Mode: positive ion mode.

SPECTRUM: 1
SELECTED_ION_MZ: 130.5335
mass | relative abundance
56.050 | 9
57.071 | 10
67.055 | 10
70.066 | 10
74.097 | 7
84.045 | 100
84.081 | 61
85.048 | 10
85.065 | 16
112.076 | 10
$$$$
Formula: undetermined. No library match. Retention time: 75.7 min.

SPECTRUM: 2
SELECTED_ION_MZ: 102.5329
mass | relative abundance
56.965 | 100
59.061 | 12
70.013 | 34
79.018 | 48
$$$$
Formula: undetermined. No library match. Retention time: 75.2 min.

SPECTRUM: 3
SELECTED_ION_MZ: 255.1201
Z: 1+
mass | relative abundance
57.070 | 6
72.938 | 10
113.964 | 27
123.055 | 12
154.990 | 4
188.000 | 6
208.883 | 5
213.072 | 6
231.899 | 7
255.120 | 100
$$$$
Small ions: 123.055 C6H7N2O+. Formula: undetermined. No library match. Retention time: 76.0 min.

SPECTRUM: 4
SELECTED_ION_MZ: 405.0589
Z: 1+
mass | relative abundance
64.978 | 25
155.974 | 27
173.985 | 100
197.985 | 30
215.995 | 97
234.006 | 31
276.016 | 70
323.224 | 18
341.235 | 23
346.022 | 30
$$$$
Neutral losses: C5H7NO3 to 276.016. Formula: undetermined. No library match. Retention time: 75.5 min.

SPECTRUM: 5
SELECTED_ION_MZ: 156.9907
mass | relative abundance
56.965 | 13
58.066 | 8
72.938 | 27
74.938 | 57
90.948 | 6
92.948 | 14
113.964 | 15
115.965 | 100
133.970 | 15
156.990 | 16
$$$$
Likely inorganic or metal-containing ion. Estimated probability 0.80. Retention time: 76.0 min.

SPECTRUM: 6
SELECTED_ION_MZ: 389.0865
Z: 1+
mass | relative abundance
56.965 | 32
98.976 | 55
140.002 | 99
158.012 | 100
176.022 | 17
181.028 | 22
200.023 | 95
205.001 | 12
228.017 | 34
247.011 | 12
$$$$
Reads as calcium adduct ion (CaC13H21N2O9+). Estimated probability 0.54. Retention time: 76.0 min.

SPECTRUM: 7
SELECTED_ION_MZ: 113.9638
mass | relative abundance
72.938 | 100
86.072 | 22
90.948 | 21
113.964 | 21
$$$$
Reads as iron adduct ion (FeC2H4NO+). Estimated probability 0.97. Retention time: 75.9 min.

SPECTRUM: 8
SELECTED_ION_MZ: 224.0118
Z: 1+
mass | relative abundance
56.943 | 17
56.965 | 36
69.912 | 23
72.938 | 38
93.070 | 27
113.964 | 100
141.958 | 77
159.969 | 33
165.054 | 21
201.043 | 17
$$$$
Reads as iron adduct ion (FeC7H10N3O2+). Estimated probability 0.94. Retention time: 75.4 min.

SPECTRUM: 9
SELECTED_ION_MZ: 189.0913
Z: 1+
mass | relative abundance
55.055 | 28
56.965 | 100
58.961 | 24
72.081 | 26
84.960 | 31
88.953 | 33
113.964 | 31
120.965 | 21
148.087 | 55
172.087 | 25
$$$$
Small ions: 172.087 C10H10N3+, 148.087 C8H10N3+, 72.081 C4H10N+. Formula: undetermined. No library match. Retention time: 75.8 min.

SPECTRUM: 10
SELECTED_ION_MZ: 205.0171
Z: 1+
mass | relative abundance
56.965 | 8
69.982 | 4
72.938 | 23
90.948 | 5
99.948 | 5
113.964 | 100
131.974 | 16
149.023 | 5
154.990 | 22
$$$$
Likely inorganic or metal-containing ion. Estimated probability 0.80. Retention time: 75.7 min.

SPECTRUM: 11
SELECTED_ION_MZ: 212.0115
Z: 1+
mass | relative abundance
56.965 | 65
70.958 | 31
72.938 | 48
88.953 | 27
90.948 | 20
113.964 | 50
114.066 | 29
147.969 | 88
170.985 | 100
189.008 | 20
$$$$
Likely inorganic or metal-containing ion. Estimated probability 0.65. Retention time: 75.8 min.

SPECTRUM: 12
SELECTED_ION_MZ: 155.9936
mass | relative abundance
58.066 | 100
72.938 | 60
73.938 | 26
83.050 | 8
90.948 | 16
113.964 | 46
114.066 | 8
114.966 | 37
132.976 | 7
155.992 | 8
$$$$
Likely inorganic or metal-containing ion. Estimated probability 0.80. Retention time: 75.8 min.

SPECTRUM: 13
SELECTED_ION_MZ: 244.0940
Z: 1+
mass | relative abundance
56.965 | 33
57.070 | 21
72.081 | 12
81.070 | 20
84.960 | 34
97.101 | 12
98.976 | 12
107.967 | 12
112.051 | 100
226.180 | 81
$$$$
The ion is C12H15NNaO3+. This ion alone may not settle the call. Retention time: 75.5 min.

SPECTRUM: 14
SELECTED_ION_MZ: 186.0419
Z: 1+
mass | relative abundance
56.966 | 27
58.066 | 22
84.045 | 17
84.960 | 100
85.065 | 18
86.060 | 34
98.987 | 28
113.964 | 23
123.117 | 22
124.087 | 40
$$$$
Small ions: 84.045 C4H6NO+. Commonly read as 84.045 (glutamate or glutamine fragment), though other structures fit. Formula: undetermined. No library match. Retention time: 75.3 min.

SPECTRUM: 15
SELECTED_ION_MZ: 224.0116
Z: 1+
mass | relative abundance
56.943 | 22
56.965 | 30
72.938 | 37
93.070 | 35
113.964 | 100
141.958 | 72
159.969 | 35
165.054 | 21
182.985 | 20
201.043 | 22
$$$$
Reads as iron adduct ion (FeC7H10N3O2+). Estimated probability 0.94. Retention time: 75.9 min.

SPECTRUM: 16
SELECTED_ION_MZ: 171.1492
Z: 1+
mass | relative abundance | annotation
55.055 | 17 | C4H7+
56.965 | 9 | 
72.045 | 88 | C3H6NO+
72.938 | 10 | 
83.086 | 26 | C6H11+
88.953 | 78 | 
89.071 | 74 | C3H9N2O+
128.023 | 14 | 
147.969 | 16 | 
171.149 | 100 | C9H19N2O+ (precursor)
$$$$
[M+H]+ of C9H18N2O; best candidate, uncertain: 3-Cyclohexyl-1,1-dimethylurea, CN(C)C(=O)NC1CCCCC1. Estimated probability 0.56. Retention time: 75.2 min.
Structure candidates for C9H18N2O [M+H]+, most likely first: 3-Cyclohexyl-1,1-dimethylurea, CN(C)C(=O)NC1CCCCC1: 0.56; not listed: 0.44

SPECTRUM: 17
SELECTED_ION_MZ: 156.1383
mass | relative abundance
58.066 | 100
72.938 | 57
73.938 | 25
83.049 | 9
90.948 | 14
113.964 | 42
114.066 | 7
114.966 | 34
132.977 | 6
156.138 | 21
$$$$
[M+H]+ of C9H17NO, probably Triacetonamine, CC1(C)CC(=O)CC(C)(C)N1. Much of the strong signal is not assigned to this ion. Retention time: 75.9 min.

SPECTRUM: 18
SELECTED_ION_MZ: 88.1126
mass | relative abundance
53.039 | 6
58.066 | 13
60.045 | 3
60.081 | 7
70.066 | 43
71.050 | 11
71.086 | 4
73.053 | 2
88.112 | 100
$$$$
C5H14N+; most likely C5H13N as [M+H]+. No structure assigned. Retention time: 75.4 min.

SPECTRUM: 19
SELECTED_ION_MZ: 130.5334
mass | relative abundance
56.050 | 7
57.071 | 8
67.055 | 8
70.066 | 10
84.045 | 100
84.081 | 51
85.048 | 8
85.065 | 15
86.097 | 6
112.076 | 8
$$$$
Formula: undetermined. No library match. Retention time: 75.4 min.

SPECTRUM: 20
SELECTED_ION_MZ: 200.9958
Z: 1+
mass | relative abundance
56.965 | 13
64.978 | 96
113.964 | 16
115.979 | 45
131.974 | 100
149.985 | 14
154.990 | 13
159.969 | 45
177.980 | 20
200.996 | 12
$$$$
Likely inorganic or metal-containing ion. Estimated probability 0.80. Retention time: 75.3 min.

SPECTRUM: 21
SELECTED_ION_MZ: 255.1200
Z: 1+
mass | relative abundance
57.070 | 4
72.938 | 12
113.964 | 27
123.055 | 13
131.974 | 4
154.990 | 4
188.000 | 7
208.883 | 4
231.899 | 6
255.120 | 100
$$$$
Small ions: 123.055 C6H7N2O+, 57.070 C4H9+. Formula: undetermined. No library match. Retention time: 75.2 min.

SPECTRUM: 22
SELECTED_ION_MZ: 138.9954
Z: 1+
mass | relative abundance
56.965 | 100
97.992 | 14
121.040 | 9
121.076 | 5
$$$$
Likely inorganic or metal-containing ion. Estimated probability 0.80. Retention time: 75.4 min.

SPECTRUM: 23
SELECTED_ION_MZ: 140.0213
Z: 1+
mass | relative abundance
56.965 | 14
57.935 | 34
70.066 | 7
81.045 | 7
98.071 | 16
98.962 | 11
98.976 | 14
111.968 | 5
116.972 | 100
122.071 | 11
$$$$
Formula: undetermined. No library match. Retention time: 75.9 min.

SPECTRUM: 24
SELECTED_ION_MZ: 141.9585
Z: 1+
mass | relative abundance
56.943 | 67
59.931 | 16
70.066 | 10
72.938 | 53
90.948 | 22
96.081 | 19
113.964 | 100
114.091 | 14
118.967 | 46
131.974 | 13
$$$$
Likely inorganic or metal-containing ion. Estimated probability 0.80. Retention time: 75.3 min.

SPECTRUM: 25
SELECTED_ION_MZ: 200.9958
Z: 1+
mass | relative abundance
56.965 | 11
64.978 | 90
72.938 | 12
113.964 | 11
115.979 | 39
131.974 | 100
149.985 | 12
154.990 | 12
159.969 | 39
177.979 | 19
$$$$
Likely inorganic or metal-containing ion. Estimated probability 0.80. Retention time: 75.9 min.

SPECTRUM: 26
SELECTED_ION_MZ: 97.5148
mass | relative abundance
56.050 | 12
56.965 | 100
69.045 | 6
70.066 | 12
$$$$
Formula: undetermined. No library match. Retention time: 75.5 min.

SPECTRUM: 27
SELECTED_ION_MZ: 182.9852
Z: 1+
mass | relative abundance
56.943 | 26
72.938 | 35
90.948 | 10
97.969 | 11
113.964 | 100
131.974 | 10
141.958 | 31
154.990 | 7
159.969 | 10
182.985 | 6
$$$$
Likely inorganic or metal-containing ion. Estimated probability 0.80. Retention time: 75.9 min.

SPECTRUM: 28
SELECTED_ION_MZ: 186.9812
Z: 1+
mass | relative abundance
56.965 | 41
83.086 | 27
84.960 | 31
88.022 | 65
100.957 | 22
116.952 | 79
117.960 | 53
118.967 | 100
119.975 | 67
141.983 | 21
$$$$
Likely inorganic or metal-containing ion. Estimated probability 0.80. Retention time: 75.5 min.

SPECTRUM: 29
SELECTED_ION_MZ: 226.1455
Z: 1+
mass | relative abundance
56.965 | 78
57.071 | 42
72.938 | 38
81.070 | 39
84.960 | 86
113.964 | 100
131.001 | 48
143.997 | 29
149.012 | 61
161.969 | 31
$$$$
Small ions: 81.070 C6H9+. Formula: undetermined. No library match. Retention time: 75.8 min.

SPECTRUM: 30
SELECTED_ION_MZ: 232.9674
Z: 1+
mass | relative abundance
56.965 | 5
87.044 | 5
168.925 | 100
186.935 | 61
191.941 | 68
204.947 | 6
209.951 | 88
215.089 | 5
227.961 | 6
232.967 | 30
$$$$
Likely inorganic or metal-containing ion. Estimated probability 0.80. Retention time: 75.5 min.

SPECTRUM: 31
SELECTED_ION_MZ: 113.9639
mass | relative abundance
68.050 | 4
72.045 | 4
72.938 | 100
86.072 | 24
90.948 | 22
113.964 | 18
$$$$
Reads as iron adduct ion (FeC2H4NO+). Estimated probability 0.97. Retention time: 75.6 min.

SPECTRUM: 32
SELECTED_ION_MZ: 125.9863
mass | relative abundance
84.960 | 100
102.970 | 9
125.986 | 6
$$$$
Reads as calcium adduct ion (CaC3H4NO2+). Estimated probability 0.65. Retention time: 75.6 min.

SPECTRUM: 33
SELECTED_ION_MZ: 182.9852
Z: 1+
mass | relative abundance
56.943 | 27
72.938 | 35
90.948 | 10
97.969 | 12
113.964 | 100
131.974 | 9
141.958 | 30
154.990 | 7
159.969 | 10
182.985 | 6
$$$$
Likely inorganic or metal-containing ion. Estimated probability 0.80. Retention time: 75.4 min.

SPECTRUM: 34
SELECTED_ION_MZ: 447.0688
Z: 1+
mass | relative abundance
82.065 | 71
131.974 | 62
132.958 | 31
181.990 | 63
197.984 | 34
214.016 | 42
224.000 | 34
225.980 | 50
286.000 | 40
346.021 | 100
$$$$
Small ions: 82.065 C5H8N+. Formula: undetermined. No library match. Retention time: 75.7 min.

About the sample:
Instrument: Q Exactive Plus
Run type: blank
Method: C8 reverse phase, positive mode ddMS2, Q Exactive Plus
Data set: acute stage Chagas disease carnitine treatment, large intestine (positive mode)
